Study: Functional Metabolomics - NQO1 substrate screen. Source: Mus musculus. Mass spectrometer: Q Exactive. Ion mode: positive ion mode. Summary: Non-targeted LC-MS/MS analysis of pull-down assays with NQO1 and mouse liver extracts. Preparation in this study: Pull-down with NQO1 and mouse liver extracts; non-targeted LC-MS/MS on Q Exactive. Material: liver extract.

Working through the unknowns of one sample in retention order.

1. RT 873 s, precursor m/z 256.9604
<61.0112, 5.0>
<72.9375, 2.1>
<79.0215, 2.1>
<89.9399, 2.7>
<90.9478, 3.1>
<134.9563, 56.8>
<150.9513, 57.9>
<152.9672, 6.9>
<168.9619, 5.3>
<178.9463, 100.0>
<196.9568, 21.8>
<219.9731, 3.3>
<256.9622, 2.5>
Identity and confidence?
Reads as inorganic or metal-containing ion.

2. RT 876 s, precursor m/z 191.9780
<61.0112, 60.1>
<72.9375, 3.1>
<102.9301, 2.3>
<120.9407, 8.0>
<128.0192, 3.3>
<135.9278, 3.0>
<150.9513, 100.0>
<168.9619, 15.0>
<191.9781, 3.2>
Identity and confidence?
Reads as inorganic or metal-containing ion.

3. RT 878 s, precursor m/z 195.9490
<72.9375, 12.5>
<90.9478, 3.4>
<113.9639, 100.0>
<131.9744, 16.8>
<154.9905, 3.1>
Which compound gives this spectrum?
Reads as inorganic or metal-containing ion.

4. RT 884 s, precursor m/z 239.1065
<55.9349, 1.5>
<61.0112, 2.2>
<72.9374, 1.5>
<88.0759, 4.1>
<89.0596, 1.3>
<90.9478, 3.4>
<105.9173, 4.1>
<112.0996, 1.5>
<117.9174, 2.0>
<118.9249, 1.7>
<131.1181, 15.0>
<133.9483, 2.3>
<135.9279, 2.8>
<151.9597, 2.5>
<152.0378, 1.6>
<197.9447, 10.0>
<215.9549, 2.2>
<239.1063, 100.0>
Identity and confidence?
Tentatively 4-(2-Hydroxyethyl)-1-piperazineethanesulfonic acid, O=S(=O)(O)CCN1CCN(CCO)CC1 (C8H18N2O4S, [M+H]+).

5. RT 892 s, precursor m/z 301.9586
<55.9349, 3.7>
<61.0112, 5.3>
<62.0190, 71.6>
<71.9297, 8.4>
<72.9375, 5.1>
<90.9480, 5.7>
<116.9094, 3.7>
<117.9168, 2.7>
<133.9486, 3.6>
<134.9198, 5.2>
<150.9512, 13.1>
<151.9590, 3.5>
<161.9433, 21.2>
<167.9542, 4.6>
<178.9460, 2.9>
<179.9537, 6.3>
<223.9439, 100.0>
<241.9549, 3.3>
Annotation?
Reads as inorganic or metal-containing ion.
